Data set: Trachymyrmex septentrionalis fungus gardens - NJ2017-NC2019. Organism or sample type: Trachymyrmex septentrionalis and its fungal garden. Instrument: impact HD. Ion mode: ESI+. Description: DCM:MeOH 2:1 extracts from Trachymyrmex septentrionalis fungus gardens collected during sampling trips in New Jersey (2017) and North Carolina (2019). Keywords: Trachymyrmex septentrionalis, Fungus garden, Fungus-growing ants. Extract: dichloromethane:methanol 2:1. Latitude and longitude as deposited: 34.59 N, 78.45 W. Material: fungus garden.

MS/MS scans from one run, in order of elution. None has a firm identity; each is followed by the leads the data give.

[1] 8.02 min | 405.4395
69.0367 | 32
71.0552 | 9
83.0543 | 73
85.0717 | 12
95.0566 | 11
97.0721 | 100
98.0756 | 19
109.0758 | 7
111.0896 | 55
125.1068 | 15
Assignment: Low-mass fragments fit 125.1068 C7H13N2+, 109.0758 C6H9N2+. No formula scored well. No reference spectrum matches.

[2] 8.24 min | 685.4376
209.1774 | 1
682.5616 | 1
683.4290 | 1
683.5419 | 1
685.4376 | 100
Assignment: Ion formula C42H63NaO4P+; adduct and structure open. This ion alone may not settle the call.

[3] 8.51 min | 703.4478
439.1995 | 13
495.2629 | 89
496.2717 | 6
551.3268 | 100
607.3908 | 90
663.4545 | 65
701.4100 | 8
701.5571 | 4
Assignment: Ion formula probably C42H65NaO5P+. (p = 0.87).
Peaks:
- 663.4545 C42H64O4P+
- 607.3908 C38H56O4P+
- 495.2629 C28H41NaO4P+
- 439.1995 C24H33NaO4P+

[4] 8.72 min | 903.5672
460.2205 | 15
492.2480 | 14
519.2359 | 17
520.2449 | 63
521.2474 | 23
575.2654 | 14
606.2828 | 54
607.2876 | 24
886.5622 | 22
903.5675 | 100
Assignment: Ion formula probably C55H75N4O7+. A better scan would help confirm this. (p = 0.51).
Peaks:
- 903.5675 precursor
- 886.5622 C55H74N4O6+•
- 606.2828 C36H38N4O5+•
- 575.2654 C35H35N4O4+
- 520.2449 C29H34N3O6+
- 519.2359 C29H33N3O6+•
- 492.2480 C28H34N3O5+
- 460.2205 C24H32N2O7+•

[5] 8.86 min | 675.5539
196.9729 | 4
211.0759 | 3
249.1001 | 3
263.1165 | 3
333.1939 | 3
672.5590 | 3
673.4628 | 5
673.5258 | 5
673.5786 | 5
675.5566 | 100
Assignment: Likely inorganic or metal-containing ion. A better scan would help confirm this. (p = 0.70)

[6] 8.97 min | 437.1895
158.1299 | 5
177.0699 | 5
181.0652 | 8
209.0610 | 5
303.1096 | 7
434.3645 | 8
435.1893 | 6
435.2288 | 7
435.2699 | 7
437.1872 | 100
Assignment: Ion formula probably C25H29N2O3S+. A better scan would help confirm this.

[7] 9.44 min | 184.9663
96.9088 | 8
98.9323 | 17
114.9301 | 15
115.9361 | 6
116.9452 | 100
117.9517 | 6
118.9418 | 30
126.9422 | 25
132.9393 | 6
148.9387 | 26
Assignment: Likely inorganic or metal-containing ion. (p = 0.80)
